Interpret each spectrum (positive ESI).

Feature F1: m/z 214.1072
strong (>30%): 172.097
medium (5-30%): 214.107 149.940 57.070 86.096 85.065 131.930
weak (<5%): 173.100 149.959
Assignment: C10H16NO4+; most likely C10H15NO4 as [M+H]+. No structure assigned. Confidence 0.89. Eluted at 0.2 min.
Fragment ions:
57.070 C4H9+
85.065 C5H9O+
86.096 C5H12N+
172.097 C8H14NO3+
214.107 C10H16NO4+ precursor

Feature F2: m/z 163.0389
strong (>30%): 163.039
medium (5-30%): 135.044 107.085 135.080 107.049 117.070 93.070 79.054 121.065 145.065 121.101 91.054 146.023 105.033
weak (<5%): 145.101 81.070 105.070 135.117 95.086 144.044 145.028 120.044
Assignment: C9H7O3+; most likely C9H6O3 as [M+H]+. No structure assigned. Eluted at 0.1 min.

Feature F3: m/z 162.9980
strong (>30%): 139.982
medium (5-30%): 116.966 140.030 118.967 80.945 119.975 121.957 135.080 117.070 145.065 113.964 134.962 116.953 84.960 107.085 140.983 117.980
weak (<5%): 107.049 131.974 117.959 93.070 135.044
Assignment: Reads as inorganic or metal-containing ion. This scan alone may not settle the call. Confidence 0.78. Eluted at 0.3 min.

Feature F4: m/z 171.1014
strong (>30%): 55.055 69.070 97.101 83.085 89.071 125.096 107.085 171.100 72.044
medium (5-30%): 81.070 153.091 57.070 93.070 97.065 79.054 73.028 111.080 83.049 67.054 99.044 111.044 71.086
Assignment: C9H15O3+; most likely C9H14O3 as [M+H]+. No structure assigned. Confidence 0.75. Eluted at 0.1 min.
Fragment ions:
55.055 C4H7+
57.070 C4H9+
67.054 C5H7+
69.070 C5H9+
71.086 C5H11+
73.028 C3H5O2+
79.054 C6H7+
81.070 C6H9+
83.049 C5H7O+
83.085 C6H11+
93.070 C7H9+
97.065 C6H9O+
97.101 C7H13+
99.044 C5H7O2+
107.085 C8H11+
111.044 C6H7O2+
111.080 C7H11O+
125.096 C8H13O+
153.091 C9H13O2+
171.100 C9H15O3+ precursor

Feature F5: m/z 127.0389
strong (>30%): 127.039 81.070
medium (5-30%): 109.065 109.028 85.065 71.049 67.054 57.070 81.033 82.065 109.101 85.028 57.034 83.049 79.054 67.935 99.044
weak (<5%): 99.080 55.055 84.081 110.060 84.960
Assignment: The ion is C6H7O3+. Eluted at 0.3 min.

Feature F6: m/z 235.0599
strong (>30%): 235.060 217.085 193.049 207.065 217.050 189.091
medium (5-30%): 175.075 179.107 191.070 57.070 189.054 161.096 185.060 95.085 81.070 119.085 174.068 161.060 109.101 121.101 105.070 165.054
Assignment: C12H11O5+; most likely C12H10O5 as [M+H]+. No structure assigned. Confidence 0.74. Eluted at 0.2 min.
Fragment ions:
105.070 C8H9+
119.085 C9H11+
161.060 C10H9O2+
165.054 C9H9O3+
174.068 C11H10O2+•
189.054 C11H9O3+
191.070 C11H11O3+
193.049 C10H9O4+
207.065 C11H11O4+
217.050 C12H9O4+
235.060 C12H11O5+ precursor

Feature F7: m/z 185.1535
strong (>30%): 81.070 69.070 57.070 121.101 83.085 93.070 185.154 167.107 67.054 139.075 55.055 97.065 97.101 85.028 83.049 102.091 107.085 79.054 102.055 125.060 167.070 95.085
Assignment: Tentatively delta-Undecalactone, CCCCCCC1CCCC(=O)O1 or a related isomer (C11H20O2, [M+H]+). Confidence 0.58. Eluted at 0.1 min.
Structure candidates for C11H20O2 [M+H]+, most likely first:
delta-Undecalactone, CCCCCCC1CCCC(=O)O1 (0.30)
CCCCCCC1(C)CCC(=O)O1 (0.04)
other (0.66)
Fragment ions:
55.055 C4H7+
57.070 C4H9+
67.054 C5H7+
69.070 C5H9+
79.054 C6H7+
81.070 C6H9+
83.049 C5H7O+
83.085 C6H11+
85.028 C4H5O2+
93.070 C7H9+
95.085 C7H11+
97.065 C6H9O+
97.101 C7H13+
107.085 C8H11+
121.101 C9H13+
185.154 C11H21O2+ precursor

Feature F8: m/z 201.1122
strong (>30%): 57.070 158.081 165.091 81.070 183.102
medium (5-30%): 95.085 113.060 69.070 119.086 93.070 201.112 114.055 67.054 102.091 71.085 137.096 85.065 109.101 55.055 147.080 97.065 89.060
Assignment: C10H17O4+; most likely C10H16O4 as [M+H]+. No structure assigned. Confidence 0.84. Eluted at 0.2 min.
Fragment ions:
55.055 C4H7+
57.070 C4H9+
67.054 C5H7+
69.070 C5H9+
71.085 C5H11+
81.070 C6H9+
85.065 C5H9O+
89.060 C4H9O2+
93.070 C7H9+
95.085 C7H11+
97.065 C6H9O+
109.101 C8H13+
113.060 C6H9O2+
119.086 C9H11+
137.096 C9H13O+
147.080 C10H11O+
165.091 C10H13O2+
183.102 C10H15O3+
201.112 C10H17O4+ precursor

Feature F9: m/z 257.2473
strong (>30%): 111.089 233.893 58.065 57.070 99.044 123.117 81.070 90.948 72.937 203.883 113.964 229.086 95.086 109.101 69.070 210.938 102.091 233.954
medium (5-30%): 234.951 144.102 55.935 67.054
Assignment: Fragments with one fitting formula: 69.070 C5H9+, 57.070 C4H9+. No formula scored well. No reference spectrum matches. Eluted at 0.2 min.

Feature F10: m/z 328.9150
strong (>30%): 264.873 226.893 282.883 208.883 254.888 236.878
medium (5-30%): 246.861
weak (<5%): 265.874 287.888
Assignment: Reads as inorganic or metal-containing ion. Confidence 0.80. Eluted at 0.3 min.

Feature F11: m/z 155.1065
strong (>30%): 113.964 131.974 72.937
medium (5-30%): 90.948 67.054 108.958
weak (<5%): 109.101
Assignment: C9H15O2+; most likely C9H14O2 as [M+H]+. No structure assigned. Much of the strong signal is not assigned to this ion. Eluted at 0.2 min.

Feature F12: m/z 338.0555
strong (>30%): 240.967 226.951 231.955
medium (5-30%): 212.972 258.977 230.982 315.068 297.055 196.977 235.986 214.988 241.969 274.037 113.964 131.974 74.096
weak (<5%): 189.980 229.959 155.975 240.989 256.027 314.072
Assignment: Reads as inorganic or metal-containing ion. Confidence 0.80. Eluted at 0.3 min.

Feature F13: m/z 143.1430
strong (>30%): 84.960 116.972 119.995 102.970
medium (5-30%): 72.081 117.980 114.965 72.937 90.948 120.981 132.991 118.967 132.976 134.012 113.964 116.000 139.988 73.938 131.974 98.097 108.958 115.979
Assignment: Tentative composition C9H19O+. Much of the strong signal is not assigned to this ion. Eluted at 0.2 min.

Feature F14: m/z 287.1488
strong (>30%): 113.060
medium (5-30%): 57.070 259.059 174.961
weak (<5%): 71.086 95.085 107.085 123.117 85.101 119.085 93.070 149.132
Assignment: Tentatively C=C(C)C(=O)OCCOCCOCCOC(=O)C(=C)C (C14H22O6, [M+H]+). Confidence 0.53. Eluted at 0.2 min.
Structure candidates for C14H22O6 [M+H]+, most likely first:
C=C(C)C(=O)OCCOCCOCCOC(=O)C(=C)C (0.53)
other (0.47)
Fragment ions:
57.070 C4H9+
71.086 C5H11+
85.101 C6H13+
95.085 C7H11+
107.085 C8H11+
113.060 C6H9O2+
119.085 C9H11+
123.117 C9H15+

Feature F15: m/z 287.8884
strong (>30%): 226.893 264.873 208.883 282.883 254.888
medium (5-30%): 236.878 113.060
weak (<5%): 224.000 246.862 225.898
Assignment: Reads as inorganic or metal-containing ion. Confidence 0.80. Eluted at 0.3 min.

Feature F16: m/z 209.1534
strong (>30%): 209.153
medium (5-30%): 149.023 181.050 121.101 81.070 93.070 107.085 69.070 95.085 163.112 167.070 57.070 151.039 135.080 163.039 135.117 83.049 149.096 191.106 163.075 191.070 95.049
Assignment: The ion is C13H21O2+. Confidence 1.00. Eluted at 0.1 min.
Fragment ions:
57.070 C4H9+
69.070 C5H9+
81.070 C6H9+
83.049 C5H7O+
93.070 C7H9+
95.049 C6H7O+
95.085 C7H11+
107.085 C8H11+
121.101 C9H13+
135.080 C9H11O+
135.117 C10H15+
149.096 C10H13O+
163.112 C11H15O+
209.153 C13H21O2+ precursor

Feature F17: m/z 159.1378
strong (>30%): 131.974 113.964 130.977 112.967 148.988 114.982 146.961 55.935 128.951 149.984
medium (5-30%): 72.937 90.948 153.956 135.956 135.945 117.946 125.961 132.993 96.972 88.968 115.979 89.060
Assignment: Tentative composition C9H19O2+. Much of the strong signal is not assigned to this ion. Eluted at 0.2 min.

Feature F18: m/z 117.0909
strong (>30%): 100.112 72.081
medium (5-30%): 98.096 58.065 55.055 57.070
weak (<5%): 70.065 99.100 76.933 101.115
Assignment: C6H13O2+; most likely C6H12O2 as [M+H]+. No structure assigned. Much of the strong signal is not assigned to this ion. Eluted at 0.2 min.

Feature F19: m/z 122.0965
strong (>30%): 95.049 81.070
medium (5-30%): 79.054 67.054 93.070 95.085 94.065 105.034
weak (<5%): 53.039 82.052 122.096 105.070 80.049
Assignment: The ion is C8H12N+. Confidence 0.98. Eluted at 0.2 min.
Fragment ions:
53.039 C4H5+
67.054 C5H7+
79.054 C6H7+
81.070 C6H9+
93.070 C7H9+
94.065 C6H8N+
95.085 C7H11+
122.096 C8H12N+ precursor

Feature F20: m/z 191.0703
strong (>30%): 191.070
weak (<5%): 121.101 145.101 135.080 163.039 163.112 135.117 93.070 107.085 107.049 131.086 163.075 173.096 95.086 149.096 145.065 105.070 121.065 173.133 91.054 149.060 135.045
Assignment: Precursor loses CO to 163.075, C2H4 to 163.039, CH2O2 to 145.065, C3H2O3 to 105.070. Fragments with one fitting formula: 135.080 C9H11O+, 131.086 C10H11+, 121.065 C8H9O+, 107.049 C7H7O+, 105.070 C8H9+, 93.070 C7H9+, 91.054 C7H7+. No formula scored well. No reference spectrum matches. Eluted at 0.1 min.

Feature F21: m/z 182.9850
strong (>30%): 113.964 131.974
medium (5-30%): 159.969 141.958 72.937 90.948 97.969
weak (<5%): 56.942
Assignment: Reads as inorganic or metal-containing ion. Confidence 0.80. Eluted at 0.3 min.

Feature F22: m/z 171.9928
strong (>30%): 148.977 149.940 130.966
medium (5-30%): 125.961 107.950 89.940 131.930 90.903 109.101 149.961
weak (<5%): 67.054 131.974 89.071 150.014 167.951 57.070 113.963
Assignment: Reads as inorganic or metal-containing ion. Confidence 0.80. Eluted at 0.3 min.

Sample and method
Instrument: Q Exactive
Run type: blank
Method: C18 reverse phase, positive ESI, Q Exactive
Data set: Chemical and Genetic Fungal Diversity
